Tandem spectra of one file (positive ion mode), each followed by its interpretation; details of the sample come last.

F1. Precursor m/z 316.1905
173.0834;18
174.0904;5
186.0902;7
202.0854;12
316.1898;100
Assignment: Likely formula C19H25NO3 ([M+H]+, ion C19H26NO3+). Class: Quinolines and derivatives. RT = 8.9 min.
Peak formulas, by exact mass: 173.0834 C11H11NO+• | 174.0904 C11H12NO+ | 186.0902 C12H12NO+ | 202.0854 C12H12NO2+ | 316.1898 C19H26NO3+ precursor

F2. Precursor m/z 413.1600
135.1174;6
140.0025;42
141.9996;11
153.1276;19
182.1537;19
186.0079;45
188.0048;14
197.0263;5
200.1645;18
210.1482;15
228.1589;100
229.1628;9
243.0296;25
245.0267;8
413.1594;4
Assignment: Low-mass fragments fit 153.1276 C10H17O+, 135.1174 C10H15+. Formula: undetermined. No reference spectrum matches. RT = 8.7 min

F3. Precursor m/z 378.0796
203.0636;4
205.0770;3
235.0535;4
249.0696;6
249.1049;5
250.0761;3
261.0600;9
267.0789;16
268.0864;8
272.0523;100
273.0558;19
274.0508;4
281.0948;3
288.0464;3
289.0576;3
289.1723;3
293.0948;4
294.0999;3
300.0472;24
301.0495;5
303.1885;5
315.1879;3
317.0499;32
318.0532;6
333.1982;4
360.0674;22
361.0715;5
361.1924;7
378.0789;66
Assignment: Formula: undetermined. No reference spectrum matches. RT = 8.9 min

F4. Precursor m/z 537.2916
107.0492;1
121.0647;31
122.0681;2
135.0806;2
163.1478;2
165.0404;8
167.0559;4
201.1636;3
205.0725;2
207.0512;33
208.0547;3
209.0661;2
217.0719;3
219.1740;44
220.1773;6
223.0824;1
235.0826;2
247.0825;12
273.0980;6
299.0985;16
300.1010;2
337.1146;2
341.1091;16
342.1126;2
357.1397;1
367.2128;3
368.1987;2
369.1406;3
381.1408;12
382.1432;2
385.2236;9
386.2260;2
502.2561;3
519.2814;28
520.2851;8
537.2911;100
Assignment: Likely formula C26H40N4O8 ([M+H]+, ion C26H41N4O8+). RT = 8.5 min.
Peak formulas, by exact mass: 121.0647 C8H9O+ | 165.0404 C6H5N4O2+ | 167.0559 C6H7N4O2+ | 201.1636 C15H21+ | 207.0512 C8H7N4O3+ | 217.0719 C10H9N4O2+ | 219.1740 C15H23O+ | 235.0826 C10H11N4O3+ | 247.0825 C11H11N4O3+ | 273.0980 C13H13N4O3+ | 299.0985 C11H15N4O6+ | 341.1091 C13H17N4O7+ | 367.2128 C20H31O6+ | 369.1406 C15H21N4O7+ | 381.1408 C16H21N4O7+ | 385.2236 C21H29N4O3+ | 502.2561 C26H36N3O7+ (loss of H2O + NH3) | 519.2814 C26H39N4O7+ (loss of H2O) | 537.2911 C26H41N4O8+ precursor

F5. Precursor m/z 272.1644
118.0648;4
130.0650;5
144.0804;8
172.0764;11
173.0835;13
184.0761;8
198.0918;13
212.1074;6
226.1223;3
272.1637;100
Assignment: Neutral losses: C2H6O to 226.1223. Low-mass fragments fit 144.0804 C10H10N+, 130.0650 C9H8N+, 118.0648 C8H8N+. Often a marker: 130.0650 (indole methylene); isomers are possible. Formula: undetermined. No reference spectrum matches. RT = 9.0 min

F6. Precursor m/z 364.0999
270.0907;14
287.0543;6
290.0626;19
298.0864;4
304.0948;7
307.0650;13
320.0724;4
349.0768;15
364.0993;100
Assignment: Best ion formula, uncertain: C21H18NO3S+. RT = 8.7 min.
Peak formulas, by exact mass: 270.0907 C19H12NO+ (loss of C2H6O2S) | 290.0626 C18H12NOS+ (loss of C3H6O2) | 298.0864 C20H12NO2+ (loss of CH6OS) | 307.0650 C18H13NO2S+• | 320.0724 C19H14NO2S+ (loss of C2H4O) | 349.0768 C20H15NO3S+• | 364.0993 C21H18NO3S+ precursor

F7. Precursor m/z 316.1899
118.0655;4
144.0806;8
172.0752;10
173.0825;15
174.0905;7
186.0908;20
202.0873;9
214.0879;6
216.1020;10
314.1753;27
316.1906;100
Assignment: Likely formula C19H25NO3 ([M+H]+, ion C19H26NO3+). Class: Quinolines and derivatives. RT = 8.6 min.
Peak formulas, by exact mass: 118.0655 C8H8N+ | 144.0806 C10H10N+ | 172.0752 C11H10NO+ | 173.0825 C11H11NO+• | 174.0905 C11H12NO+ | 186.0908 C12H12NO+ | 216.1020 C13H14NO2+ | 316.1906 C19H26NO3+ precursor

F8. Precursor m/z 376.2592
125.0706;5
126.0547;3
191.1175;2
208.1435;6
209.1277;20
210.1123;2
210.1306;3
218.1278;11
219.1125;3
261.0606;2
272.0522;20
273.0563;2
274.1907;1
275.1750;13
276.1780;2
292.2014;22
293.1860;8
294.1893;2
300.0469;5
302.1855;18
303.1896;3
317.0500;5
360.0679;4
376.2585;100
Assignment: Tentatively CC(C)(C)C(=O)Nc1cc(NC(=O)C(C)(C)C)cc(NC(=O)C(C)(C)C)c1 (C21H33N3O3, [M+H]+). Class: Benzene and substituted derivatives. RT = 8.9 min.
Ranked candidates for C21H33N3O3 [M+H]+: CC(C)(C)C(=O)Nc1cc(NC(=O)C(C)(C)C)cc(NC(=O)C(C)(C)C)c1, p=54% | none of these, p=46%
Peak formulas, by exact mass: 125.0706 C6H9N2O+ | 126.0547 C6H8NO2+ | 191.1175 C11H15N2O+ | 208.1435 C11H18N3O+ | 209.1277 C11H17N2O2+ | 210.1123 C11H16NO3+ | 218.1278 C12H16N3O+ | 219.1125 C12H15N2O2+ | 274.1907 C16H24N3O+ | 275.1750 C16H23N2O2+ | 292.2014 C16H26N3O2+ (loss of C5H8O) | 293.1860 C16H25N2O3+ (loss of C5H9N) | 302.1855 C17H24N3O2+ (loss of C4H10O) | 376.2585 C21H34N3O3+ precursor

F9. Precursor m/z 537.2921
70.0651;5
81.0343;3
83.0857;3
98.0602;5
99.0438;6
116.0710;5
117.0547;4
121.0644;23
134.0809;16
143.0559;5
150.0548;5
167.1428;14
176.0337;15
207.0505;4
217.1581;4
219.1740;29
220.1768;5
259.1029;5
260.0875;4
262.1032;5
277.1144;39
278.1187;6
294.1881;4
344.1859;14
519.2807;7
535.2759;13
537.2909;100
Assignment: Neutral losses: H2O to 519.2807. Low-mass fragments fit 167.1428 C11H19O+, 134.0809 C5H12NO3+, 117.0547 C5H9O3+, 116.0710 C5H10NO2+, 99.0438 C5H7O2+, 98.0602 C5H8NO+, 83.0857 C6H11+, 70.0651 C4H8N+. Formula: undetermined. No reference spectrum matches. RT = 8.2 min

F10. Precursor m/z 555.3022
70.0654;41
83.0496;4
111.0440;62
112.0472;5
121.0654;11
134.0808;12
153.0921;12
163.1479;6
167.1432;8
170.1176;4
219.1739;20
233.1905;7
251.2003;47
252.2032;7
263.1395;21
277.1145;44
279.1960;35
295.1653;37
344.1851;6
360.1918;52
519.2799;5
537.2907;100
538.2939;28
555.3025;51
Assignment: Neutral losses: H2O to 537.2907. Low-mass fragments fit 167.1432 C11H19O+, 163.1479 C12H19+, 134.0808 C5H12NO3+, 111.0440 C6H7O2+, 70.0654 C4H8N+. Often a marker: 70.0654 (proline immonium); isomers are possible. Tentative formulas, best first: C26H43N4O9+, score 0.48. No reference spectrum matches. RT = 8.1 min

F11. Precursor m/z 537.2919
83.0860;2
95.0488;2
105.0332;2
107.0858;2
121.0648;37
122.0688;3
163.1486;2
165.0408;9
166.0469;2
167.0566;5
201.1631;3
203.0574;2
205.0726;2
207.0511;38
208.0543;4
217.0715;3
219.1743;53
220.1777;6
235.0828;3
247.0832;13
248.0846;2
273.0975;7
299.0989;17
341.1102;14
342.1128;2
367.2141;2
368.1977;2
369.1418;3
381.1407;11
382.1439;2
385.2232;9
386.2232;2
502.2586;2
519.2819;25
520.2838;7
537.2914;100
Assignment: Likely formula C26H40N4O8 ([M+H]+, ion C26H41N4O8+). RT = 8.4 min.
Peak formulas, by exact mass: 121.0648 C8H9O+ | 165.0408 C6H5N4O2+ | 167.0566 C6H7N4O2+ | 201.1631 C15H21+ | 205.0726 C9H9N4O2+ | 207.0511 C8H7N4O3+ | 219.1743 C15H23O+ | 235.0828 C10H11N4O3+ | 247.0832 C11H11N4O3+ | 299.0989 C11H15N4O6+ | 381.1407 C16H21N4O7+ | 519.2819 C26H39N4O7+ (loss of H2O) | 537.2914 C26H41N4O8+ precursor

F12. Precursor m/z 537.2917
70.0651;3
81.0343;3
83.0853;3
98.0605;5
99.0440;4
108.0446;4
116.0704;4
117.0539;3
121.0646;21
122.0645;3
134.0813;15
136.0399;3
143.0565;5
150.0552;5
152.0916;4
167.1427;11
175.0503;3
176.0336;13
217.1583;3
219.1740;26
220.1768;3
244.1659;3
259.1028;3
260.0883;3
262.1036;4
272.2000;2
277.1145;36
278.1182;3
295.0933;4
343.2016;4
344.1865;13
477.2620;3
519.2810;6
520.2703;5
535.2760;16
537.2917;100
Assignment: Neutral losses: H2O to 519.2810. Low-mass fragments fit 167.1427 C11H19O+, 152.0916 C5H14NO4+, 134.0813 C5H12NO3+, 121.0646 C8H9O+, 117.0539 C5H9O3+, 116.0704 C5H10NO2+, 108.0446 C6H6NO+, 99.0440 C5H7O2+, 98.0605 C5H8NO+, 83.0853 C6H11+, 70.0651 C4H8N+. Tentative formulas, best first: C26H41N4O8+, score 0.21. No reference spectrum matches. RT = 8.1 min

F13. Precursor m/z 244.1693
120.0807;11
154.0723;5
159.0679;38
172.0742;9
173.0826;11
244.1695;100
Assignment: Tentatively HHQ, CCCCCCCc1cc(=O)c2ccccc2[nH]1 (C16H21NO, [M+H]+). Class: Quinolines and derivatives. RT = 8.2 min.
Ranked candidates for C16H21NO [M+H]+: HHQ, CCCCCCCc1cc(=O)c2ccccc2[nH]1, p=67% | 2-(5-methylhexyl)-1H-quinolin-4-one, CC(C)CCCCc1cc(=O)c2ccccc2[nH]1, p=14% | 6-butyl-2-propyl-1H-quinolin-4-one, CCCCc1ccc2[nH]c(CCC)cc(=O)c2c1, p=3% | none of these, p=16%
Peak formulas, by exact mass: 120.0807 C8H10N+ | 159.0679 C10H9NO+• | 173.0826 C11H11NO+• | 244.1695 C16H22NO+ precursor

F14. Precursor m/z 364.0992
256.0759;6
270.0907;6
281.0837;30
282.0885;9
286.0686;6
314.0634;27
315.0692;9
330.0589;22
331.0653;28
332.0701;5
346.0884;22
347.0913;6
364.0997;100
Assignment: Likely formula C21H17NO3S ([M+H]+, ion C21H18NO3S+). RT = 9.0 min.
Peak formulas, by exact mass: 256.0759 C18H10NO+ | 270.0907 C19H12NO+ (loss of C2H6O2S) | 281.0837 C20H11NO+• | 286.0686 C19H12NS+ (loss of C2H6O3) | 314.0634 C20H12NOS+ (loss of CH6O2) | 330.0589 C20H12NO2S+ (loss of CH6O) | 331.0653 C20H13NO2S+• | 346.0884 C21H16NO2S+ (loss of H2O) | 364.0997 C21H18NO3S+ precursor

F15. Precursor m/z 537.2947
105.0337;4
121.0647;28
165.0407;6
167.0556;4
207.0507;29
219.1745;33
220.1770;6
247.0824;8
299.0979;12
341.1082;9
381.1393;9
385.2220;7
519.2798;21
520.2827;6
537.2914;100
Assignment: Low-mass fragments fit 165.0407 C6H5N4O2+, 121.0647 C8H9O+. Formula: undetermined. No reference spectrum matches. RT = 8.4 min

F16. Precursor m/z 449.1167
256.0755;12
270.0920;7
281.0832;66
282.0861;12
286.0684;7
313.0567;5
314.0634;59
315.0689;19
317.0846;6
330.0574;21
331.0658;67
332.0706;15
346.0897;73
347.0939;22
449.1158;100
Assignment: Best ion formula, uncertain: C24H21N2O5S+. RT = 8.8 min.
Peak formulas, by exact mass: 256.0755 C18H10NO+ | 286.0684 C19H12NS+ | 314.0634 C20H12NOS+ | 317.0846 C17H17O4S+ | 330.0574 C20H12NO2S+ | 331.0658 C20H13NO2S+• | 346.0897 C21H16NO2S+ | 449.1158 C24H21N2O5S+ precursor

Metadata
Sample origin: Burkholderia
Acquired on: impact
Sample: strain: Burkholderia multivorans CF-1; extract: solid-phase extraction; time: 24 h; medium: LB
Study: Burkholderia trimethoprim LB
Accession: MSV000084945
